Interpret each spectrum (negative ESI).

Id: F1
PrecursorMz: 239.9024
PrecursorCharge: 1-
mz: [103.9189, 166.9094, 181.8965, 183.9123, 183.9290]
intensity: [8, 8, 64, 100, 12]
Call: Likely inorganic or metal-containing ion. Confidence 0.80. RT 299 s. Collision energy 40.

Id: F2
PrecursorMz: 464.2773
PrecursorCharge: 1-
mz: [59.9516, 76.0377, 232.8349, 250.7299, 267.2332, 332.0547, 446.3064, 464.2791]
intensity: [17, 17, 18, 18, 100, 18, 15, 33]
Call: A weak lead: LPE 17:1, C22H44NO7P, [M-H]-. RT 302 s. Collision energy 40.

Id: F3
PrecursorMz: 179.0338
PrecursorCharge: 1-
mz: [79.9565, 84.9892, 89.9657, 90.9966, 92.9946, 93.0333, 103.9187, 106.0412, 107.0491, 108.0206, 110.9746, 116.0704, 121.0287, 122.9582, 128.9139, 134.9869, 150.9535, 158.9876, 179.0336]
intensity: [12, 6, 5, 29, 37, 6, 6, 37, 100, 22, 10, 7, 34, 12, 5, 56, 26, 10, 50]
ann: [null, null, null, null, null, "C6H5O- (loss of C3H2O3)", null, null, "C7H7O- (loss of C2O3)", null, null, null, "C7H5O2- (loss of C2H2O2)", null, null, null, null, null, "precursor"]
Call: Ion C9H7O4-, likely [M-H]- of C9H8O4; structure open. Confidence 0.86. RT 303 s. Collision energy 40.
Structure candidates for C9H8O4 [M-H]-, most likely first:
  2-hydroxy-3-(4-hydroxyphenyl)prop-2-enoic acid, O=C(O)C(O)=Cc1ccc(O)cc1, p=23%
  something else, p=77%

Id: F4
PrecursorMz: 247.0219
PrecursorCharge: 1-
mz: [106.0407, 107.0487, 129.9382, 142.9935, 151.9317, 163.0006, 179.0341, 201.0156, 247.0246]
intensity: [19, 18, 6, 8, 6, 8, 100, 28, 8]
ann: [null, null, null, null, null, "C6H4NaO4- (loss of C4H4O2)", "C9H7O4- (loss of CHNaO2)", "C9H6NaO4- (loss of CH2O2)", null]
Call: Tentative composition C10H8NaO6-. Another ion of the same compound would help confirm this. Confidence 0.80. RT 305 s. Collision energy 40.

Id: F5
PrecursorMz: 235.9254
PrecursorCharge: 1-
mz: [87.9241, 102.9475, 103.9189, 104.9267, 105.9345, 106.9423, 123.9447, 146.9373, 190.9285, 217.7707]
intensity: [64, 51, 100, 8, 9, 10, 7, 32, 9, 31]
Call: Likely inorganic or metal-containing ion. Confidence 0.80. RT 306 s. Collision energy 40.

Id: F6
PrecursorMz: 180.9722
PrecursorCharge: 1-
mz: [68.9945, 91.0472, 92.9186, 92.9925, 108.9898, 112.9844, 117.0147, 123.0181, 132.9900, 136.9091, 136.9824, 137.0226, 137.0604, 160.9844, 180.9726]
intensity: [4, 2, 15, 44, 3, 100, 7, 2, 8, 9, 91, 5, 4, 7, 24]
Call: Likely inorganic or metal-containing ion. Confidence 0.80. RT 307 s. Collision energy 40.

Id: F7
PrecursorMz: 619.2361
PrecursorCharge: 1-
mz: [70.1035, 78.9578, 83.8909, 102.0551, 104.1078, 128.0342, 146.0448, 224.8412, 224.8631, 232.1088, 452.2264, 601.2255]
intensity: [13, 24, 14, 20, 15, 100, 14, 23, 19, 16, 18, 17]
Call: Precursor loses H2O to 601.2255. RT 307 s. Collision energy 40.

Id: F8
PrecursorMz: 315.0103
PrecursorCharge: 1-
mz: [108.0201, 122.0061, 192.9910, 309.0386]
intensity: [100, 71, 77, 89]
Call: Tentative composition C8H6F7O5-. Another ion of the same compound would help confirm this. Confidence 0.81. RT 307 s. Collision energy 40.

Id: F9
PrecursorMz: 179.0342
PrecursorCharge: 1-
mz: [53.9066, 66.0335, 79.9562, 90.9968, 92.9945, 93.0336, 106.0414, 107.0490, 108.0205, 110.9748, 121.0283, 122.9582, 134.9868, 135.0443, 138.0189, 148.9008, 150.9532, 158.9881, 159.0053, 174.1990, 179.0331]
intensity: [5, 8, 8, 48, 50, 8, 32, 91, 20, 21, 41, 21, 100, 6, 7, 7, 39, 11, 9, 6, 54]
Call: Tentative composition C9H7O4-. May be an in-source fragment. RT 307 s. Collision energy 40.

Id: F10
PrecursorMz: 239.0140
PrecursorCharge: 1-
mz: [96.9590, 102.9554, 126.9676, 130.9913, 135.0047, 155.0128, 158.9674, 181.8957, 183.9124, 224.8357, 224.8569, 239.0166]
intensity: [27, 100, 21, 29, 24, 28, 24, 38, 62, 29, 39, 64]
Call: Likely inorganic or metal-containing ion. Confidence 0.65. The spectrum may be mixed. RT 307 s. Collision energy 40.

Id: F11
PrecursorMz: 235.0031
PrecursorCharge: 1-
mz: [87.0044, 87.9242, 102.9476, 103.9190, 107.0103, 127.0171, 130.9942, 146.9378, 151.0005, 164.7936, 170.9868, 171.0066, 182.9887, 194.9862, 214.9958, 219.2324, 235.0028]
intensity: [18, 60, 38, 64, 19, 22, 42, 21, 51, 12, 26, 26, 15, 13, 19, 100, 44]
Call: The ion is C6H4F5O4-. Much of the strong signal is not assigned to this ion. RT 308 s. Collision energy 40.

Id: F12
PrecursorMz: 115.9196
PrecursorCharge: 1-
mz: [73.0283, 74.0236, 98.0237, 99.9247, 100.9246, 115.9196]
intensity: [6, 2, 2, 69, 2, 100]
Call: Likely inorganic or metal-containing ion. Confidence 0.80. RT 308 s. Collision energy 40.

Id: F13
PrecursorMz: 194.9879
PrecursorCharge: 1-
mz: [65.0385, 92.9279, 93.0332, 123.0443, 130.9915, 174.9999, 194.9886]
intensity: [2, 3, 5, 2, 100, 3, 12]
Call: Ranked ion formulas (unconfirmed): C5H8O4PS-, score 0.24. RT 308 s. Collision energy 40.

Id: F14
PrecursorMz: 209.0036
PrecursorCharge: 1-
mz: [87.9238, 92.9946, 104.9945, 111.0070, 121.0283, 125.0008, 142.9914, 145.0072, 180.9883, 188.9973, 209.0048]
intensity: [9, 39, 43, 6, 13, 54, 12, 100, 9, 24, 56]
ann: [null, "C3F3- (loss of C2H3F3O2)", "C4F3- (loss of CH3F3O2)", "C3H2F3O- (loss of C2HF3O)", null, "C4HF4- (loss of CH2F2O2)", "C4F5- (loss of CH3FO2)", "C4H2F5- (loss of CHFO2)", null, "C5H2F5O2- (loss of HF)", "precursor"]
Call: Tentative composition C5H3F6O2-. Confidence 0.52. RT 309 s. Collision energy 40.

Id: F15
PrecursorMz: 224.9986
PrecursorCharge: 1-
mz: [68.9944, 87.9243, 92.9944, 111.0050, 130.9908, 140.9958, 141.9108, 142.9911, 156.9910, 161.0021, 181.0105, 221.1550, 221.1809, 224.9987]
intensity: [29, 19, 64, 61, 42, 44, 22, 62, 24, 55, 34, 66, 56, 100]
ann: ["CF3- (loss of C4H3F3O3)", null, "C3F3- (loss of C2H3F3O3)", "C3H2F3O- (loss of C2HF3O2)", "C3F5- (loss of C2H3FO3)", "C4HF4O- (loss of CH2F2O2)", null, "C4F5- (loss of CH3FO3)", "C4HF4O2- (loss of CH2F2O)", "C4H2F5O- (loss of CHFO2)", "C4H3F6O- (loss of CO2)", null, null, "precursor"]
Call: The ion is C5H3F6O3-. This scan alone may not settle the call. Confidence 0.92. RT 309 s. Collision energy 40.

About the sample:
Organism or sample type: Edwardsiella tarda
MS platform: Agilent 6470A
Strain: ATCC 15947
Material: Bacterial cells
Medium: M9 minimal medium
Treatment: exogenous L-arginine
Time: 5 h
This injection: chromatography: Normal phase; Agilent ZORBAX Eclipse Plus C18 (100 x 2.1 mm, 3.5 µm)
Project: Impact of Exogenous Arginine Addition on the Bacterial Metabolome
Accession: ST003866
